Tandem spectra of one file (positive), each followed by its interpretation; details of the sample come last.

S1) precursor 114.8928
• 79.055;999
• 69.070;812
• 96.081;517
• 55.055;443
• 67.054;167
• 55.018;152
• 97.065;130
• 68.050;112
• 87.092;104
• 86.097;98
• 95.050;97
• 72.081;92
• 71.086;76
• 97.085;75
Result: Formula: undetermined. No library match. The spectrum may be mixed. tR 14.4 min. CE 35.

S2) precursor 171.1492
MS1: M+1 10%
• 72.045;999 "C3H6NO+"
• 171.150;662 "C9H19N2O+ precursor"
• 94.930;383
• 89.071;360 "C3H9N2O+"
• 112.896;308
• 55.055;294 "C4H7+"
• 83.086;196 "C6H11+"
• 145.079;179
• 158.192;174
• 50.020;162
Result: Tentatively 3-Cyclohexyl-1,1-dimethylurea, CN(C)C(=O)NC1CCCCC1 (C9H18N2O, [M+H]+). tR 14.4 min. CE 35.
Chance of each structure for C9H18N2O [M+H]+: 3-Cyclohexyl-1,1-dimethylurea, CN(C)C(=O)NC1CCCCC1: 60%; N,N,4,4,6-pentamethyl-5,6-dihydro-1,3-oxazin-2-amine, CC1CC(C)(C)N=C(N(C)C)O1: 5%; none of these: 35%

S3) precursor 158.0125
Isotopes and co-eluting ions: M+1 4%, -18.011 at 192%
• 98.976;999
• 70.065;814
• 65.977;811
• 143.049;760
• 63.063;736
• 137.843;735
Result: Likely inorganic or metal-containing ion. This scan alone may not settle the call. tR 14.4 min. CE 35.

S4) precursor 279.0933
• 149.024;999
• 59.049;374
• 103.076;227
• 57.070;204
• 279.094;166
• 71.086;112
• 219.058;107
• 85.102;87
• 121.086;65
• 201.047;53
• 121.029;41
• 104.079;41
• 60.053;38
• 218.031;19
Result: Tentative composition C18H16OP+. Some main peaks are unassigned, so the spectrum may be mixed. The spectrum may be mixed. tR 14.4 min. CE 35.

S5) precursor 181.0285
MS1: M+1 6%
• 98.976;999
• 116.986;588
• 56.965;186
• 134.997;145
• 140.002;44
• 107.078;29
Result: Likely inorganic or metal-containing ion. tR 14.4 min. CE 35.

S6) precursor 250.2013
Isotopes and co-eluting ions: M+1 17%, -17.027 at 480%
• 57.034;999 "C3H5O+"
• 59.049;354 "C3H7O+"
• 176.876;184
• 157.123;109 "C9H17O2+"
• 67.958;80
• 172.008;78
• 118.135;76
• 189.016;73
• 99.081;71 "C6H11O+"
• 217.017;68
• 222.043;62
Result: Tentative composition C12H28NO4+. tR 14.4 min. CE 35.
Chance of each structure for C12H24O4 [M+NH4]+: C=CCOCC(C)OCC(C)OCC(C)O: 31%; 2-[2-(2-prop-2-enoxypropoxy)propoxy]propan-1-ol, C=CCOC(C)COC(C)COC(C)CO: 5%; none of these: 64%

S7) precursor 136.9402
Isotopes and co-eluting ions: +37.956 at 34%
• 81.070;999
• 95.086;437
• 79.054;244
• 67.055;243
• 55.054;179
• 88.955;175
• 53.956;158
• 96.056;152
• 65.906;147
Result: Formula: undetermined. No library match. tR 14.4 min. CE 35.

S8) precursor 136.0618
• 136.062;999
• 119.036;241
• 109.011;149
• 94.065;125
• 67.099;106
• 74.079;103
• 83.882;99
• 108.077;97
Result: The ion is C5H6N5+. The spectrum may be mixed. tR 14.4 min. CE 35.

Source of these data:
Species: Vibrio cholerae
Acquired on: Thermo Fusion Orbitrap
Run details: method: hilic pos; strain: N16961 background; material: bacterial cells
Dataset: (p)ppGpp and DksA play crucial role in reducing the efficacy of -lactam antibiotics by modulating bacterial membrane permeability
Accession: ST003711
